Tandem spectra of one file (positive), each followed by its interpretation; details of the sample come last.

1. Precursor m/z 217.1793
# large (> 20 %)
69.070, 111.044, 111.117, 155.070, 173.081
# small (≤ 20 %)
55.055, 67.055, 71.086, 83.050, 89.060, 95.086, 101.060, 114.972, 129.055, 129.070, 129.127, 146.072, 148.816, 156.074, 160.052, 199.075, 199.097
Ion C12H25O3+, likely [M+H]+ of C12H24O3; structure open. Elutes at 8.3 min.

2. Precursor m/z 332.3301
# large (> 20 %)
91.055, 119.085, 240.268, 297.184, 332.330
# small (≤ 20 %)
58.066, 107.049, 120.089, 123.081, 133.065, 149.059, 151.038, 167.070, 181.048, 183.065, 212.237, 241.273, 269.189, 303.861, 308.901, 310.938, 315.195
The ion is C23H42N+. A better scan would help confirm this. Elutes at 8.4 min.
Assigned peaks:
  332.330 = C23H42N+ (precursor)
  240.268 = C16H34N+ (C7H8 lost)
  212.237 = C14H30N+
  119.085 = C9H11+
  91.055 = C7H7+
  58.066 = C3H8N+

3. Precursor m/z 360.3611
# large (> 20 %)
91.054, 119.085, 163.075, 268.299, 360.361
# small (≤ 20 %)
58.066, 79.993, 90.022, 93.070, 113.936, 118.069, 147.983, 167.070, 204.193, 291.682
[M]+ of C25H46N; probably Cetalkonium, CCCCCCCCCCCCCCCC[N+](C)(C)Cc1ccccc1 or a near isomer. Class: Benzene and substituted derivatives. Elutes at 8.7 min.
Ranked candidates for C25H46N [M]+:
  Cetalkonium, CCCCCCCCCCCCCCCC[N+](C)(C)Cc1ccccc1, p=0.88
  something else, p=0.12
Assigned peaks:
  360.361 = C25H46N+ (precursor)
  268.299 = C18H38N+ (C7H8 lost)
  119.085 = C9H11+
  93.070 = C7H9+
  91.054 = C7H7+
  58.066 = C3H8N+

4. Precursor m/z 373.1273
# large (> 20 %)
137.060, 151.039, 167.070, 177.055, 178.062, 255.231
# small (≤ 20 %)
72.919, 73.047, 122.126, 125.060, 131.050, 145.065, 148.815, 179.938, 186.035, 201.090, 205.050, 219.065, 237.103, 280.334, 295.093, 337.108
Best ion formula, uncertain: C20H21O7+. Elutes at 8.2 min.
Assigned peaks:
  337.108 = C20H17O5+ (2 H2O lost)
  219.065 = C12H11O4+
  205.050 = C11H9O4+
  201.090 = C13H13O2+
  178.062 = C10H10O3+•
  177.055 = C10H9O3+
  167.070 = C9H11O3+
  151.039 = C8H7O3+
  145.065 = C10H9O+
  137.060 = C8H9O2+
  131.050 = C9H7O+
  125.060 = C7H9O2+

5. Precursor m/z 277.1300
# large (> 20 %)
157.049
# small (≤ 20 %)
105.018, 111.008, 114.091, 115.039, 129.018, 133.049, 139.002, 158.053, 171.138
Fragments with one fitting formula: 115.039 C5H7O3+, 114.091 C6H12NO+. Elutes at 8.7 min.

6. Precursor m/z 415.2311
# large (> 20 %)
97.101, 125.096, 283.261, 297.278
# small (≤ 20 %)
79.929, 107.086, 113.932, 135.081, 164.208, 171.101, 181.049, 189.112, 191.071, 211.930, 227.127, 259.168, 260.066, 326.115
The ion is C21H35O8+. A better scan would help confirm this. Elutes at 8.5 min.
Assigned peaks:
  283.261 = C18H35O2+
  227.127 = C12H19O4+
  189.112 = C9H17O4+
  181.049 = C9H9O4+
  171.101 = C9H15O3+
  125.096 = C8H13O+
  107.086 = C8H11+
  97.101 = C7H13+

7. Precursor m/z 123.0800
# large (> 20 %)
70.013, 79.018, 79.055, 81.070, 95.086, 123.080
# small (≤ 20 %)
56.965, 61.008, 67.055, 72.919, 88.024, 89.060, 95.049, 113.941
Ion C8H11O+, likely [M+H]+ of C8H10O; structure open. Elutes at 8.4 min.
Assigned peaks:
  123.080 = C8H11O+ (precursor)
  95.086 = C7H11+ (CO lost)
  95.049 = C6H7O+ (C2H4 lost)
  81.070 = C6H9+ (C2H2O lost)
  79.055 = C6H7+ (C2H4O lost)
  79.018 = C5H3O+ (C3H8 lost)
  67.055 = C5H7+ (C3H4O lost)

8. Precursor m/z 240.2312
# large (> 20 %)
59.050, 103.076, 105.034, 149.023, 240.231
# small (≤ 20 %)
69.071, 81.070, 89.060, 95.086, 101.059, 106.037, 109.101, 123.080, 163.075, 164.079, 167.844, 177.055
The ion is C15H30NO+. Possibly formed in the source. Elutes at 8.4 min.

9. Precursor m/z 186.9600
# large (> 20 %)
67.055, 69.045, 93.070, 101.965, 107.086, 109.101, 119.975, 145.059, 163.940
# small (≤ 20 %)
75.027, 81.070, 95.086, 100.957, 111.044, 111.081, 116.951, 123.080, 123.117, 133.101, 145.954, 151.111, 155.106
Not annotated. Elutes at 8.8 min.

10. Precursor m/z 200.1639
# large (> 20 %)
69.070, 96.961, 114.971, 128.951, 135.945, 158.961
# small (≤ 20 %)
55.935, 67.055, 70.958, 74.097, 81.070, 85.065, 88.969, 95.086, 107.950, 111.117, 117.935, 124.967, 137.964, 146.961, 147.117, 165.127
The ion is C11H22NO2+. A better scan would help confirm this. Much of the strong signal is not assigned to this ion. Elutes at 8.2 min.

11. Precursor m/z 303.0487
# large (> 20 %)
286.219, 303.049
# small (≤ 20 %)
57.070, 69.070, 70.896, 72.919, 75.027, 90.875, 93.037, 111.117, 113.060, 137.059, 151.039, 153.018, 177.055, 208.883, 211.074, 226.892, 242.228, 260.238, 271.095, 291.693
Fragments with one fitting formula: 69.070 C5H9+. Elutes at 8.6 min.

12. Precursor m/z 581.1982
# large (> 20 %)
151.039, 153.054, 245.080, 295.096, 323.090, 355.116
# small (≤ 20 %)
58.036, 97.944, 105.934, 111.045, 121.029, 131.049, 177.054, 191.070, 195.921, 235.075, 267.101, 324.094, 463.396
Fragments with one fitting formula: 111.045 C6H7O2+. Tentative formulas, best first: C31H33O11+, score 0.16; C26H33N2O13+, score 0.10. Elutes at 8.3 min.

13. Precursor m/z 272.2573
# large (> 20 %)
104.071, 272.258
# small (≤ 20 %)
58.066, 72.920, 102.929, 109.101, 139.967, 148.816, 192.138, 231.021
Ion C16H34NO2+, likely [M+H]+ of C16H33NO2; structure open. Elutes at 8.5 min.
Ranked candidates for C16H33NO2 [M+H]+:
  2-(Dodecyldimethylammonio)acetate, CCCCCCCCCCCC[N+](C)(C)CC(=O)[O-], p=0.30
  dodecyl 2-(dimethylamino)acetate, CCCCCCCCCCCCOC(=O)CN(C)C, p=0.07
  something else, p=0.63
Assigned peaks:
  272.258 = C16H34NO2+ (precursor)
  109.101 = C8H13+
  104.071 = C4H10NO2+
  58.066 = C3H8N+

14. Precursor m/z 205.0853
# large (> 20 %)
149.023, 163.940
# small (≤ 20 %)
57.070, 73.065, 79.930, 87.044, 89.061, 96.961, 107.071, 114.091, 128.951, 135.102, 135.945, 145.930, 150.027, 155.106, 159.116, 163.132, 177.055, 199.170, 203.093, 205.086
Ion C12H13O3+, likely [M+H]+ of C12H12O3; structure open. A better scan would help confirm this. Elutes at 8.8 min.
Ranked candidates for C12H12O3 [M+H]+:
  2,2-Dimethyl-2H-chromene-6-carboxylic acid, CC1(C)C=Cc2cc(C(=O)O)ccc2O1, p=0.12
  2-prop-1-en-2-yl-2,3-dihydro-1-benzofuran-5-carboxylic acid, C=C(C)C1Cc2cc(C(=O)O)ccc2O1, p=0.04
  something else, p=0.84
Assigned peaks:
  205.086 = C12H13O3+ (precursor)
  177.055 = C10H9O3+ (C2H4 lost)
  149.023 = C8H5O3+ (C4H8 lost)
  87.044 = C4H7O2+
  57.070 = C4H9+

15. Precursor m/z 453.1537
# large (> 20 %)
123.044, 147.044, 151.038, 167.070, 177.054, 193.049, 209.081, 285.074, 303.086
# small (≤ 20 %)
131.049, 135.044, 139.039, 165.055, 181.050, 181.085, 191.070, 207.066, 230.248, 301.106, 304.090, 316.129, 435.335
Tentative formulas, best first: C25H25O8+, score 0.76. Assuming C25H25O8+: assigned ions: 303.086 C16H15O6+, 301.106 C17H17O5+, 285.074 C16H13O5+, 209.081 C11H13O4+, 207.066 C11H11O4+, 193.049 C10H9O4+, 191.070 C11H11O3+, 181.085 C10H13O3+, 181.050 C9H9O4+, 177.054 C10H9O3+, 167.070 C9H11O3+, 165.055 C9H9O3+, 151.038 C8H7O3+, 147.044 C9H7O2+, 139.039 C7H7O3+, 135.044 C8H7O2+, 131.049 C9H7O+, 123.044 C7H7O2+. Elutes at 8.1 min.

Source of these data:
The study covers: Bacteria, Fungi
Mass spectrometer: Q Exactive Plus
Material: building material coupon swab
Setting: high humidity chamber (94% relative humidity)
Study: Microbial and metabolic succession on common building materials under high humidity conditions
